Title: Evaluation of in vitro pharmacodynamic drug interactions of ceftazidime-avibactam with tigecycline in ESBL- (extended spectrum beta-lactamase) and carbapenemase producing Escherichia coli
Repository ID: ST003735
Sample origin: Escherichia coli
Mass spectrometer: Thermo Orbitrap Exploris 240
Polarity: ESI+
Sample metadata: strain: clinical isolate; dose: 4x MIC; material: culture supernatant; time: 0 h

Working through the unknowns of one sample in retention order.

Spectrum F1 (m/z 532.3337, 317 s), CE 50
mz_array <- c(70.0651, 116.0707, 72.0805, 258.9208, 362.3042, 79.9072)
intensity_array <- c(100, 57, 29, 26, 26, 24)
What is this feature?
Small ions: 116.0707 C5H10NO2+, 72.0805 C4H10N+, 70.0651 C4H8N+.

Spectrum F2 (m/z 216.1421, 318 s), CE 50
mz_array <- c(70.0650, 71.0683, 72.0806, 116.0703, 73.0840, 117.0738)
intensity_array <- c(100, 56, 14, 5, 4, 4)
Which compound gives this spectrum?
[M+H]+ of C10H18N2O3; probably H-Pro-Val-OH, CC(C)C(NC(=O)C1CCCN1)C(=O)O or a near isomer. Likely class: Carboxylic acids and derivatives. The selected precursor is its M+1 isotope peak.

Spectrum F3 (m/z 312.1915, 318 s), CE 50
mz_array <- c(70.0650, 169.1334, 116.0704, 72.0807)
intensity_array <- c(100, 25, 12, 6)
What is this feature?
Tentatively Pro-Val-Pro, CC(C)C(NC(=O)C1CCCN1)C(=O)N1CCCC1C(=O)O or a related isomer (C15H25N3O4, [M+H]+). Likely class: Carboxylic acids and derivatives.
Candidates for C15H25N3O4 [M+H]+, with the chance of each: Pro-Val-Pro, CC(C)C(NC(=O)C1CCCN1)C(=O)N1CCCC1C(=O)O, p=0.64; Val-pro-pro, CC(C)C(N)C(=O)N1CCCC1C(=O)N1CCCC1C(=O)O, p=0.06; not listed, p=0.30
Annotated peaks: 70.0650 = C4H8N+; 72.0807 = C4H10N+; 116.0704 = C5H10NO2+; 169.1334 = C9H17N2O+

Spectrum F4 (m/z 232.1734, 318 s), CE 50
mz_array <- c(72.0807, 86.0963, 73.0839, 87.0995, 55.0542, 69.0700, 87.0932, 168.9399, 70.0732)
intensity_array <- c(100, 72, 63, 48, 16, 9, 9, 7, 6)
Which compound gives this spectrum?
Tentatively ValylIsoleucine, CCC(C)C(NC(=O)C(N)C(C)C)C(=O)O or a related isomer (C11H22N2O3, [M+H]+). The selected precursor is its M+1 isotope peak.

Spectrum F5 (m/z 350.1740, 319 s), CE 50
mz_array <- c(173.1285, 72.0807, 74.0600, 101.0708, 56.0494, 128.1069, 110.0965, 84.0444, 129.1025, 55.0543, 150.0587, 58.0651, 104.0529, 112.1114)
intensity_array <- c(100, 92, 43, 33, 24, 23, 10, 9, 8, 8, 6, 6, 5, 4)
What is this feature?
Tentatively Thr-Val-Met, CSCCC(NC(=O)C(NC(=O)C(N)C(C)O)C(C)C)C(=O)O or a related isomer (C14H27N3O5S, [M+H]+).
Candidates for C14H27N3O5S [M+H]+, with the chance of each: Thr-Val-Met, CSCCC(NC(=O)C(NC(=O)C(N)C(C)O)C(C)C)C(=O)O, p=0.68; Val-Thr-Met, CSCCC(NC(=O)C(NC(=O)C(N)C(C)C)C(C)O)C(=O)O, p=0.05; not listed, p=0.27
Annotated peaks: 55.0543 = C4H7+; 56.0494 = C3H6N+; 58.0651 = C3H8N+; 72.0807 = C4H10N+; 74.0600 = C3H8NO+; 84.0444 = C4H6NO+; 101.0708 = C4H9N2O+; 104.0529 = C4H10NS+; 110.0965 = C7H12N+; 112.1114 = C7H14N+; 128.1069 = C7H14NO+; 129.1025 = C6H13N2O+; 150.0587 = C5H12NO2S+; 173.1285 = C8H17N2O2+

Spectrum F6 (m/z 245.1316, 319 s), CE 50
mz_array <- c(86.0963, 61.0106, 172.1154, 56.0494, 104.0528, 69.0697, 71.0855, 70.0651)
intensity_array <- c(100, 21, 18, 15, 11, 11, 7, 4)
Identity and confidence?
Likely formula C11H20N2O2S ([M+H]+, ion C11H21N2O2S+). The spectrum may be mixed.
Candidates for C11H20N2O2S [M+H]+, with the chance of each: 3-butan-2-yl-6-(2-methylsulfanylethyl)piperazine-2,5-dione, CCC(C)C1NC(=O)C(CCSC)NC1=O (in silico), p=0.08; cyclo(L-leucyl-methionyl), CSCCC1NC(=O)C(CC(C)C)NC1=O, p=0.05; not listed, p=0.87
Annotated peaks: 56.0494 = C3H6N+; 61.0106 = C2H5S+; 69.0697 = C5H9+; 70.0651 = C4H8N+; 71.0855 = C5H11+; 86.0963 = C5H12N+; 104.0528 = C4H10NS+; 172.1154 = C9H18NS+

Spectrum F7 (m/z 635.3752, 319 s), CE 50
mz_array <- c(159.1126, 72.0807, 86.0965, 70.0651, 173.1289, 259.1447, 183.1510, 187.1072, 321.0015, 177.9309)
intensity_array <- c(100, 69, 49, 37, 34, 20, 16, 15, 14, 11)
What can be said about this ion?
Small ions: 159.1126 C7H15N2O2+, 86.0965 C5H12N+, 72.0807 C4H10N+, 70.0651 C4H8N+. The spectrum may be mixed.

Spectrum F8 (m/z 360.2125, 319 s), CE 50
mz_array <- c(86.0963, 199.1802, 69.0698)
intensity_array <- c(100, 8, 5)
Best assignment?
Likely formula C16H29N3O6 ([M+H]+, ion C16H30N3O6+).
Candidates for C16H29N3O6 [M+H]+, with the chance of each: Ile-Ile-Asp, CCC(C)C(N)C(=O)NC(C(=O)NC(CC(=O)O)C(=O)O)C(C)CC, p=0.11; Ile-Leu-Asp, CCC(C)C(N)C(=O)NC(CC(C)C)C(=O)NC(CC(=O)O)C(=O)O, p=0.09; Leu-Ile-Asp, CCC(C)C(NC(=O)C(N)CC(C)C)C(=O)NC(CC(=O)O)C(=O)O, p=0.08; Leu-Leu-Asp, CC(C)CC(N)C(=O)NC(CC(C)C)C(=O)NC(CC(=O)O)C(=O)O, p=0.06; not listed, p=0.66
Annotated peaks: 69.0698 = C5H9+; 86.0963 = C5H12N+; 199.1802 = C11H23N2O+

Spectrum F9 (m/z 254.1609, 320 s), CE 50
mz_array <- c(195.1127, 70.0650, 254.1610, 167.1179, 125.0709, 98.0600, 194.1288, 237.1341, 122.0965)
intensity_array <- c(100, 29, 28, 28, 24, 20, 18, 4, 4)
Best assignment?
Tentatively Verpacamide A, NC(N)=NCCCC1NC(=O)C2CCCN2C1=O or a related isomer (C11H19N5O2, [M+H]+).
Candidates for C11H19N5O2 [M+H]+, with the chance of each: Verpacamide A, NC(N)=NCCCC1NC(=O)C2CCCN2C1=O, p=0.59; not listed, p=0.41
Annotated peaks: 70.0650 = C4H8N+; 98.0600 = C5H8NO+; 122.0965 = C8H12N+; 125.0709 = C6H9N2O+; 167.1179 = C9H15N2O+; 194.1288 = C10H16N3O+; 195.1127 = C10H15N2O2+; 237.1341 = C11H17N4O2+; 254.1610 = C11H20N5O2+ precursor

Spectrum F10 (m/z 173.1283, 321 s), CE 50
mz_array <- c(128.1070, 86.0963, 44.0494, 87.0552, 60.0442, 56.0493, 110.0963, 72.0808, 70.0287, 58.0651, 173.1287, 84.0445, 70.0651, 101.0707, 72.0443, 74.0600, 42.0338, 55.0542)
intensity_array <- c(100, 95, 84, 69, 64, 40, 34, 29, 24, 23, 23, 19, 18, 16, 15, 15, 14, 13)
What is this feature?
Likely formula C8H16N2O2 ([M+H]+, ion C8H17N2O2+).
Annotated peaks: 42.0338 = C2H4N+; 44.0494 = C2H6N+; 55.0542 = C4H7+; 56.0493 = C3H6N+; 58.0651 = C3H8N+; 60.0442 = C2H6NO+; 70.0287 = C3H4NO+; 70.0651 = C4H8N+; 72.0443 = C3H6NO+; 72.0808 = C4H10N+; 74.0600 = C3H8NO+; 84.0445 = C4H6NO+; 86.0963 = C5H12N+; 87.0552 = C3H7N2O+; 101.0707 = C4H9N2O+; 110.0963 = C7H12N+; 128.1070 = C7H14NO+; 173.1287 = C8H17N2O2+ precursor

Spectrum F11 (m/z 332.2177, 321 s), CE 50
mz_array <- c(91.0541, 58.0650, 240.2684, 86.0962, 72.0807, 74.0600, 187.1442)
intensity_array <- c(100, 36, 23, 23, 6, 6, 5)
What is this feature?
Likely formula C15H29N3O5 ([M+H]+, ion C15H30N3O5+). A better scan would help confirm this. The spectrum may be mixed.
Candidates for C15H29N3O5 [M+H]+, with the chance of each: Ile-Thr-Val, CCC(C)C(N)C(=O)NC(C(=O)NC(C(=O)O)C(C)C)C(C)O, p=0.45; Leu-Thr-Val, CC(C)CC(N)C(=O)NC(C(=O)NC(C(=O)O)C(C)C)C(C)O, p=0.07; not listed, p=0.48
Annotated peaks: 58.0650 = C3H8N+; 72.0807 = C4H10N+; 74.0600 = C3H8NO+; 86.0962 = C5H12N+; 91.0541 = C7H7+; 187.1442 = C9H19N2O2+

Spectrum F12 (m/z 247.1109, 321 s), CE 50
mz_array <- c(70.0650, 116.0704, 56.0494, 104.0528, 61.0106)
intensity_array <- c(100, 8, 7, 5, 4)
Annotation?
[M+H]+ of C10H18N2O3S; probably Methionylproline, CSCCC(N)C(=O)N1CCCC1C(=O)O or a near isomer.
Candidates for C10H18N2O3S [M+H]+, with the chance of each: Methionylproline, CSCCC(N)C(=O)N1CCCC1C(=O)O, p=0.73; Prolyl-Methionine, CSCCC(NC(=O)C1CCCN1)C(=O)O, p=0.04; not listed, p=0.23
Annotated peaks: 56.0494 = C3H6N+; 61.0106 = C2H5S+; 70.0650 = C4H8N+; 104.0528 = C4H10NS+; 116.0704 = C5H10NO2+

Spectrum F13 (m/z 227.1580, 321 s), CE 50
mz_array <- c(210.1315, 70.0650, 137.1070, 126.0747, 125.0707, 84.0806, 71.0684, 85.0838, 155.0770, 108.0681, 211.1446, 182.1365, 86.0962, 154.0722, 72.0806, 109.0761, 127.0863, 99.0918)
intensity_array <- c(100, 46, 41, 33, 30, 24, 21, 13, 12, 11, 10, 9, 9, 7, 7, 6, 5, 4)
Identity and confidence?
Ion formula C11H20N3O2+; adduct and structure open. The selected precursor is its M+1 isotope peak.

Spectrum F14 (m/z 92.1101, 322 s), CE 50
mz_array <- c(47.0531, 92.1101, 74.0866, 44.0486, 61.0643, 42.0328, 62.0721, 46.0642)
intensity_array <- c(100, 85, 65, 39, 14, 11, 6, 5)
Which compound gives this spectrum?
Mass differences fit C2H7N to 47.0531.

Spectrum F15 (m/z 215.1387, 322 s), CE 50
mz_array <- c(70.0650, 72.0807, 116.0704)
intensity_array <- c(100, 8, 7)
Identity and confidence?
[M+H]+ of C10H18N2O3; probably H-Pro-Val-OH, CC(C)C(NC(=O)C1CCCN1)C(=O)O or a near isomer. Likely class: Carboxylic acids and derivatives.
Candidates for C10H18N2O3 [M+H]+, with the chance of each: H-Pro-Val-OH, CC(C)C(NC(=O)C1CCCN1)C(=O)O, p=0.78; not listed, p=0.22
Annotated peaks: 70.0650 = C4H8N+; 72.0807 = C4H10N+; 116.0704 = C5H10NO2+
